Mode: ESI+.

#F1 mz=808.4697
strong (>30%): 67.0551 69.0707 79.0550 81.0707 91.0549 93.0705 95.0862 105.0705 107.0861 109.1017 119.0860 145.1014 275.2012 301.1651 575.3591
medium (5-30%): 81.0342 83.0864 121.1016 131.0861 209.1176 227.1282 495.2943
Best ion formula, uncertain: C39H70NO16+. CE 27.5.
Peak assignments: 67.0551: C5H7+; 69.0707: C5H9+; 79.0550: C6H7+; 81.0342: C5H5O+; 81.0707: C6H9+; 83.0864: C6H11+; 91.0549: C7H7+; 93.0705: C7H9+; 95.0862: C7H11+; 105.0705: C8H9+; 107.0861: C8H11+; 109.1017: C8H13+; 119.0860: C9H11+; 121.1016: C9H13+; 131.0861: C10H11+; 145.1014: C11H13+; 209.1176: C12H17O3+; 227.1282: C12H19O4+; 275.2012: C18H27O2+; 301.1651: C15H25O6+; 495.2943: C27H43O8+

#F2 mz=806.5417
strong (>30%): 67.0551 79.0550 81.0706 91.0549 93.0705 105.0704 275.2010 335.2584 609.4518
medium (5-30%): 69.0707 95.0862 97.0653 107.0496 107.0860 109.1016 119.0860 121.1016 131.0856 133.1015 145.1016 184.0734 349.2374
Small ions: 145.1016 C11H13+, 133.1015 C10H13+, 131.0856 C10H11+, 121.1016 C9H13+, 119.0860 C9H11+, 109.1016 C8H13+, 107.0860 C8H11+, 107.0496 C7H7O+, 105.0704 C8H9+, 97.0653 C6H9O+, 95.0862 C7H11+, 93.0705 C7H9+, 91.0549 C7H7+. Possible markers: 91.0549 (benzyl or tropylium). CE 27.5.

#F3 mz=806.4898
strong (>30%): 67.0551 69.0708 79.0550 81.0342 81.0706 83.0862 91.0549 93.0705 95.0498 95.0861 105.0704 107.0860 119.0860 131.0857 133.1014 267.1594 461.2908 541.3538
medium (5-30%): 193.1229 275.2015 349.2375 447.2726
Small ions: 133.1014 C10H13+, 131.0857 C10H11+, 119.0860 C9H11+, 107.0860 C8H11+, 105.0704 C8H9+, 95.0861 C7H11+, 95.0498 C6H7O+, 93.0705 C7H9+, 91.0549 C7H7+, 83.0862 C6H11+. Possible markers: 91.0549 (benzyl or tropylium). CE 27.5.

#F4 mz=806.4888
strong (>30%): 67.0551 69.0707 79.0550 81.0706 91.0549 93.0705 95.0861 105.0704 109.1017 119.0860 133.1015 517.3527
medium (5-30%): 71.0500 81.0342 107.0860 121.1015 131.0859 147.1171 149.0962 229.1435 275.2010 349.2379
Small ions: 149.0962 C10H13O+, 147.1171 C11H15+, 133.1015 C10H13+, 131.0859 C10H11+, 121.1015 C9H13+, 119.0860 C9H11+, 109.1017 C8H13+, 107.0860 C8H11+, 105.0704 C8H9+, 95.0861 C7H11+, 93.0705 C7H9+, 91.0549 C7H7+. Possible markers: 91.0549 (benzyl or tropylium). CE 27.5.

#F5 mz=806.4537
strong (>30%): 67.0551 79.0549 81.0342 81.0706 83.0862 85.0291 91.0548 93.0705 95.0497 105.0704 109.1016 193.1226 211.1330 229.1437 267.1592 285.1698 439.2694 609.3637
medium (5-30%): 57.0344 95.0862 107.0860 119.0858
Best ion formula, uncertain: C39H68NO16+. CE 27.5.
Peak assignments: 57.0344: C3H5O+; 67.0551: C5H7+; 79.0549: C6H7+; 81.0342: C5H5O+; 81.0706: C6H9+; 83.0862: C6H11+; 85.0291: C4H5O2+; 91.0548: C7H7+; 93.0705: C7H9+; 95.0497: C6H7O+; 95.0862: C7H11+; 105.0704: C8H9+; 107.0860: C8H11+; 109.1016: C8H13+; 119.0858: C9H11+; 193.1226: C12H17O2+; 211.1330: C12H19O3+; 229.1437: C12H21O4+; 267.1592: C15H23O4+; 285.1698: C15H25O5+; 439.2694: C24H39O7+; 609.3637: C33H53O10+

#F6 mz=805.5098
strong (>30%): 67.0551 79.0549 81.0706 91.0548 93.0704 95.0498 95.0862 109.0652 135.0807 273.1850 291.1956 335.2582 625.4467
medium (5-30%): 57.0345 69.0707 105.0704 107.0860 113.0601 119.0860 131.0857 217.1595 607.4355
Best ion formula, uncertain: C45H73O12+. CE 27.5.
Peak assignments: 57.0345: C3H5O+; 67.0551: C5H7+; 69.0707: C5H9+; 79.0549: C6H7+; 81.0706: C6H9+; 91.0548: C7H7+; 93.0704: C7H9+; 95.0498: C6H7O+; 95.0862: C7H11+; 105.0704: C8H9+; 107.0860: C8H11+; 109.0652: C7H9O+; 113.0601: C6H9O2+; 119.0860: C9H11+; 131.0857: C10H11+; 135.0807: C9H11O+; 217.1595: C15H21O+; 273.1850: C18H25O2+; 291.1956: C18H27O3+; 335.2582: C21H35O3+; 607.4355: C39H59O5+; 625.4467: C39H61O6+

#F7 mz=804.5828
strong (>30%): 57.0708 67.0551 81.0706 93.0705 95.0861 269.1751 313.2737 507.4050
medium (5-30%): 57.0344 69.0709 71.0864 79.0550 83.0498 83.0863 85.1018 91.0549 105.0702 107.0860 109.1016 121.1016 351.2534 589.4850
Small ions: 121.1016 C9H13+, 109.1016 C8H13+, 107.0860 C8H11+, 105.0702 C8H9+, 95.0861 C7H11+, 93.0705 C7H9+, 85.1018 C6H13+, 83.0498 C5H7O+. CE 27.5.

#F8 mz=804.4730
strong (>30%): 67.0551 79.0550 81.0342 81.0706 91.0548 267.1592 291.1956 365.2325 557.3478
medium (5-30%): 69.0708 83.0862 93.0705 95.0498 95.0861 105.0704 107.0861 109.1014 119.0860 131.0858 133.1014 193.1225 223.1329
Small ions: 133.1014 C10H13+, 131.0858 C10H11+, 119.0860 C9H11+, 109.1014 C8H13+, 107.0861 C8H11+, 105.0704 C8H9+, 95.0861 C7H11+, 95.0498 C6H7O+, 93.0705 C7H9+, 91.0548 C7H7+, 83.0862 C6H11+. Possible markers: 91.0548 (benzyl or tropylium). CE 27.5.

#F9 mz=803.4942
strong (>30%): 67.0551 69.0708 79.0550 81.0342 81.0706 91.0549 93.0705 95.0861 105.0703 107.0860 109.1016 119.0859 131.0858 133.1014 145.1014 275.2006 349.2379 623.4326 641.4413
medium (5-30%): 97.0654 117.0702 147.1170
Mass differences fit C6H10O5 to 641.4413, C6H12O6 to 623.4326. Small ions: 147.1170 C11H15+, 145.1014 C11H13+, 133.1014 C10H13+, 131.0858 C10H11+, 119.0859 C9H11+, 117.0702 C9H9+, 109.1016 C8H13+, 107.0860 C8H11+, 105.0703 C8H9+, 97.0654 C6H9O+, 95.0861 C7H11+, 93.0705 C7H9+, 91.0549 C7H7+. Possible markers: 91.0549 (benzyl or tropylium). CE 27.5.

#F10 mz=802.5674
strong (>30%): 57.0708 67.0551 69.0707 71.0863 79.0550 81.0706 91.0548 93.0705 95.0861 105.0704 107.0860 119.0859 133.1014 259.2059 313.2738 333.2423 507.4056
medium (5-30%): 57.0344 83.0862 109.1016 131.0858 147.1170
Small ions: 147.1170 C11H15+, 133.1014 C10H13+, 131.0858 C10H11+, 119.0859 C9H11+, 109.1016 C8H13+, 107.0860 C8H11+, 105.0704 C8H9+, 95.0861 C7H11+, 93.0705 C7H9+, 91.0548 C7H7+. Possible markers: 91.0548 (benzyl or tropylium). CE 27.5.

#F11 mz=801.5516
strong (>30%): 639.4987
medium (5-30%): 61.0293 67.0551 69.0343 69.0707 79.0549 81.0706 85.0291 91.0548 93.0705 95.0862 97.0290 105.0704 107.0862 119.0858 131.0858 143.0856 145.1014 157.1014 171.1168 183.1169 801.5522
Mass differences fit C6H10O5 to 639.4987. Small ions: 171.1168 C13H15+, 157.1014 C12H13+, 145.1014 C11H13+, 143.0856 C11H11+, 131.0858 C10H11+, 119.0858 C9H11+, 107.0862 C8H11+, 105.0704 C8H9+, 97.0290 C5H5O2+, 95.0862 C7H11+, 93.0705 C7H9+, 91.0548 C7H7+. CE 27.5.

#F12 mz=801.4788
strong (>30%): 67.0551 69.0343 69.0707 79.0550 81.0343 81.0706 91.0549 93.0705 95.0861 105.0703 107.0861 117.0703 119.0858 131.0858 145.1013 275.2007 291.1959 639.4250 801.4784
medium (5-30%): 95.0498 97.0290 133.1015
Mass differences fit C6H10O5 to 639.4250. Small ions: 145.1013 C11H13+, 133.1015 C10H13+, 131.0858 C10H11+, 119.0858 C9H11+, 117.0703 C9H9+, 107.0861 C8H11+, 105.0703 C8H9+, 97.0290 C5H5O2+, 95.0861 C7H11+, 95.0498 C6H7O+, 93.0705 C7H9+. CE 27.5.

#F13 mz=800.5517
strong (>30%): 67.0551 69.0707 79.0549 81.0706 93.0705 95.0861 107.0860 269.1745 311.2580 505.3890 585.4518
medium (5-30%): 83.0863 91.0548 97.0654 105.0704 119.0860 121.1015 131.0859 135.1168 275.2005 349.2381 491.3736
Small ions: 135.1168 C10H15+, 131.0859 C10H11+, 121.1015 C9H13+, 119.0860 C9H11+, 107.0860 C8H11+, 105.0704 C8H9+, 97.0654 C6H9O+, 95.0861 C7H11+, 93.0705 C7H9+, 91.0548 C7H7+. Possible markers: 91.0548 (benzyl or tropylium). CE 27.5.

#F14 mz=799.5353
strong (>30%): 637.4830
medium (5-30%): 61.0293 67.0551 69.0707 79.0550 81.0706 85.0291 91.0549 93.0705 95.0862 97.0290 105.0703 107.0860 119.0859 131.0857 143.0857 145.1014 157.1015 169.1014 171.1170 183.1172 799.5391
Mass differences fit C6H10O5 to 637.4830. Small ions: 171.1170 C13H15+, 169.1014 C13H13+, 157.1015 C12H13+, 145.1014 C11H13+, 143.0857 C11H11+, 131.0857 C10H11+, 119.0859 C9H11+, 107.0860 C8H11+, 105.0703 C8H9+, 97.0290 C5H5O2+, 95.0862 C7H11+, 93.0705 C7H9+, 91.0549 C7H7+. Possible markers: 91.0549 (benzyl or tropylium). CE 27.5.

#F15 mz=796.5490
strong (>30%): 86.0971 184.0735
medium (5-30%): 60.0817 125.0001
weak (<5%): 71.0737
C44H79NO9P+; most likely C44H78NO9P as [M+H]+. No structure assigned. Class: Glycerophospholipids. CE 27.5.
Peak assignments: 60.0817: C3H10N+; 86.0971: C5H12N+; 125.0001: C2H6O4P+; 184.0735: C5H15NO4P+

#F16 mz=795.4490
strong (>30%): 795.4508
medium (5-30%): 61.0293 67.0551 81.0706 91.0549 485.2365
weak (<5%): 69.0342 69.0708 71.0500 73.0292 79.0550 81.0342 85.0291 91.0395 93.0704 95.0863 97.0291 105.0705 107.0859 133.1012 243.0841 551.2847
Best ion formula, uncertain: C40H68NaO14+. CE 27.5.
Peak assignments: 61.0293: C2H5O2+; 67.0551: C5H7+; 69.0342: C4H5O+; 69.0708: C5H9+; 71.0500: C4H7O+; 73.0292: C3H5O2+; 79.0550: C6H7+; 81.0342: C5H5O+; 81.0706: C6H9+; 85.0291: C4H5O2+; 91.0395: C3H7O3+; 91.0549: C7H7+; 93.0704: C7H9+; 95.0863: C7H11+; 97.0291: C5H5O2+; 105.0705: C8H9+; 107.0859: C8H11+; 133.1012: C10H13+; 243.0841: C9H16NaO6+; 485.2365: C22H38NaO10+; 795.4508: C40H68NaO14+ (precursor)

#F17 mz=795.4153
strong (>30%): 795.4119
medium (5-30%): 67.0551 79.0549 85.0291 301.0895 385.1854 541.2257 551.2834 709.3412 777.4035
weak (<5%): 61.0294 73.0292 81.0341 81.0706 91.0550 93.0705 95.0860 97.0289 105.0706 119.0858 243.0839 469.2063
C39H64NaO15+; most likely C39H64O15 as [M+Na]+. No structure assigned. CE 27.5.
Peak assignments: 61.0294: C2H5O2+; 67.0551: C5H7+; 73.0292: C3H5O2+; 79.0549: C6H7+; 81.0341: C5H5O+; 81.0706: C6H9+; 85.0291: C4H5O2+; 91.0550: C7H7+; 93.0705: C7H9+; 95.0860: C7H11+; 97.0289: C5H5O2+; 105.0706: C8H9+; 119.0858: C9H11+; 243.0839: C9H16NaO6+; 301.0895: C11H18NaO8+; 385.1854: C19H29O8+; 541.2257: C24H38NaO12+; 551.2834: C27H44NaO10+; 709.3412: C34H54NaO14+ (loss of C5H10O); 777.4035: C39H62NaO14+ (loss of H2O); 795.4119: C39H64NaO15+ (precursor)

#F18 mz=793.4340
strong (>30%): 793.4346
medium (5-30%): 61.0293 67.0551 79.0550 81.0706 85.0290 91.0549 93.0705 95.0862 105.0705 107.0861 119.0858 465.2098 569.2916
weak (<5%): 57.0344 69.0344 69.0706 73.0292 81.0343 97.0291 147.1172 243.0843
Small ions: 147.1172 C11H15+, 119.0858 C9H11+, 107.0861 C8H11+, 105.0705 C8H9+, 97.0291 C5H5O2+, 93.0705 C7H9+, 91.0549 C7H7+, 85.0290 C4H5O2+. Possible markers: 91.0549 (benzyl or tropylium). CE 27.5.

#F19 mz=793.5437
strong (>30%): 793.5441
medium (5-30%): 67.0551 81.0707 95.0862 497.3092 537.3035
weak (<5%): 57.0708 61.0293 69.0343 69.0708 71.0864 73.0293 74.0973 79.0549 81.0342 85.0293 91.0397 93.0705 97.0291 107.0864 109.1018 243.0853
Small ions: 109.1018 C8H13+, 97.0291 C5H5O2+, 95.0862 C7H11+, 93.0705 C7H9+, 81.0342 C5H5O+. CE 27.5.

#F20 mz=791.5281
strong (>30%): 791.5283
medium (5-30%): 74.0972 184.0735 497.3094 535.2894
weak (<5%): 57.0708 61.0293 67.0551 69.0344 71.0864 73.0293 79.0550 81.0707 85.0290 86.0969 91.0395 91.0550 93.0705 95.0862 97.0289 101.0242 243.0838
Small ions: 97.0289 C5H5O2+, 93.0705 C7H9+, 91.0395 C3H7O3+, 86.0969 C5H12N+, 85.0290 C4H5O2+. CE 27.5.

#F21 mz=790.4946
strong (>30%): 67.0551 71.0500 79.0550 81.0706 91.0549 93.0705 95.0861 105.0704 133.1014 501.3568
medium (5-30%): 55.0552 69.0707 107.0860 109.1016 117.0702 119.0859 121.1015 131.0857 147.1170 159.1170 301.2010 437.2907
Small ions: 159.1170 C12H15+, 147.1170 C11H15+, 133.1014 C10H13+, 131.0857 C10H11+, 121.1015 C9H13+, 119.0859 C9H11+, 117.0702 C9H9+, 109.1016 C8H13+, 107.0860 C8H11+, 105.0704 C8H9+, 95.0861 C7H11+, 93.0705 C7H9+, 91.0549 C7H7+. Possible markers: 91.0549 (benzyl or tropylium). CE 27.5.

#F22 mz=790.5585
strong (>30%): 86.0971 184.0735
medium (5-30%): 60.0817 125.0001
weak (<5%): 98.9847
A weak lead: PC 34:2;O2, C42H80NO10P, [M+H]+. CE 27.5.
Peak assignments: 60.0817: C3H10N+; 86.0971: C5H12N+; 98.9847: H4O4P+; 125.0001: C2H6O4P+; 184.0735: C5H15NO4P+

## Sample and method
Species named by the depositors: Saraca dives
Instrument: Q Exactive
Dataset: Reference metabolome of Saraca dives, several tissues, redundant spectra removed
